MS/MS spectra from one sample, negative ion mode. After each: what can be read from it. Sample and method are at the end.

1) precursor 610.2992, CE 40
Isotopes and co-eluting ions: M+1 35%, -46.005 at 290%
78.9578:56[O3P-] 96.9681:5[H2O4P-] 150.9792:2 152.9947:100[C3H6O5P-] 153.9988:3 171.0048:3 198.9244:2 218.1008:23[C9H16NO5-] 253.2169:18[C16H29O2-] 267.2328:6[C17H31O2-] 332.0493:2 407.2195:6[C19H36O7P-] 450.2574:2 560.2599:17[C26H43NO10P- (loss of CH6O2)] 578.2707:20[C26H45NO11P- (loss of CH4O)] 592.2902:3
Interpretation: Best ion formula, uncertain: C27H49NO12P-. tR 8.9 min.

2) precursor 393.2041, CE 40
54.0601:2 78.9577:8[O3P-] 110.9840:8[CH4O4P-] 152.8343:2 167.0100:4[C4H8O5P-] 183.0109:4 185.0213:3 217.9540:18 225.1597:4 225.1853:100[C14H25O2- (loss of C4H9O5P)] 225.2114:2 226.1883:2 227.2016:2 253.7872:2 325.1829:20 372.9897:2 393.2052:18[C18H34O7P- precursor]
Interpretation: C18H34O7P-; most likely C18H35O7P as [M-H]-. No structure assigned. Class: Glycerophospholipids. The spectrum may be mixed. tR 8.9 min.
Chance of each structure for C18H35O7P [M-H]-: CCCCC=CCCCCCCCC(=O)OCC(O)COP(=O)(O)OC (in silico), p=11%; CCCCC=CCCCCCCCC(=O)OC(CO)COP(=O)(O)OC (in silico), p=7%; other, p=82%

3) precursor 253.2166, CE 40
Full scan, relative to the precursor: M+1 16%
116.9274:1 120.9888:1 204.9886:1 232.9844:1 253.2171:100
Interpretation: Best ion formula, uncertain: C16H29O2-. May be an in-source fragment. tR 8.9 min.

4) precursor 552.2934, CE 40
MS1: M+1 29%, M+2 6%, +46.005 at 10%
78.9578:23[O3P-] 96.9681:2 152.9947:32[C3H6O5P-] 219.0100:3 227.2012:100[C14H27O2-] 228.2055:2 268.2356:1 292.0592:17 520.2667:6[C24H43NO9P- (loss of CH4O)] 552.2943:64[C25H47NO10P- precursor]
Interpretation: C25H47NO10P-; most likely C25H48NO10P as [M-H]-. No structure assigned. tR 8.9 min.

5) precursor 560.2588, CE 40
78.9578:50[O3P-] 96.9685:5[H2O4P-] 152.9948:100[C3H6O5P-] 171.0051:2 217.7684:5 227.2014:3 253.2170:36[C16H29O2-] 267.2326:22[C17H31O2-] 268.2379:2 307.0706:3 407.2202:18 424.2471:1 492.2773:5 560.2651:14[C26H43NO10P- precursor]
Interpretation: Best ion formula, uncertain: C26H43NO10P-. Another ion of the same compound would help confirm this. tR 8.9 min.

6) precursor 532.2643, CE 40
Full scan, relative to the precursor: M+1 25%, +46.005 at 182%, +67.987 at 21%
78.9577:16[O3P-] 110.9840:3 112.9844:2 151.1107:2 152.9946:8[C3H6O5P-] 166.8312:2 167.0107:4[C4H8O5P-] 187.1466:2 214.0490:2 217.9580:12 217.9856:13[C6H5NO6P-] 221.0274:2 227.2010:31[C14H27O2-] 228.2045:47 228.2265:1 253.2180:5 267.2329:100[C17H31O2-] 268.2347:7 288.0378:2 395.2218:4 396.2234:31 464.2086:16 464.2798:42 532.2640:6[C25H43NO9P- precursor]
Interpretation: Best ion formula, uncertain: C25H43NO9P-. Another ion of the same compound would help confirm this. tR 8.9 min.

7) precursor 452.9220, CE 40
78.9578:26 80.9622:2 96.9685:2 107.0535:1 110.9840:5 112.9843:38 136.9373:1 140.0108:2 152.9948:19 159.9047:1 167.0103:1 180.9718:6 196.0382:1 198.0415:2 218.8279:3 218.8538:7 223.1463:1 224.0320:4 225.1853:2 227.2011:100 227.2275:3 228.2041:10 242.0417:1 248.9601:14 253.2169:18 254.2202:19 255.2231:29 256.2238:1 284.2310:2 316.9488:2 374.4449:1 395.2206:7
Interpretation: Likely inorganic or metal-containing ion. This scan alone may not settle the call. The spectrum may be mixed. tR 8.9 min.

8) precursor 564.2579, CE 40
78.9578:52[O3P-] 96.9683:5[H2O4P-] 140.0106:1 150.9792:2 152.9570:1 152.9949:100[C3H6O5P-] 153.0246:1 153.9983:1 171.0058:2 196.0374:2 217.8208:4 227.2016:5[C14H27O2-] 253.2171:38[C16H29O2-] 254.2201:3 255.2309:1 267.2326:4[C17H31O2-] 292.0579:2 310.0697:2 381.2043:1 407.2203:14 450.2623:8[C21H41NO7P- (loss of C4H2O4)] 520.2703:3
Interpretation: Best ion formula, uncertain: C25H43NO11P-. The spectrum may be mixed. tR 8.9 min.

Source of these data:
Sample origin: Edwardsiella tarda
Mass spectrometer: Agilent 6470A
Sample metadata: time: 5 h; strain: ATCC 15947; treatment: control (no arginine); material: Bacterial cells; medium: M9 minimal medium; chromatography: Normal phase; Agilent ZORBAX Eclipse Plus C18 (100 x 2.1 mm, 3.5 µm)
Title: Impact of Exogenous Arginine Addition on the Bacterial Metabolome
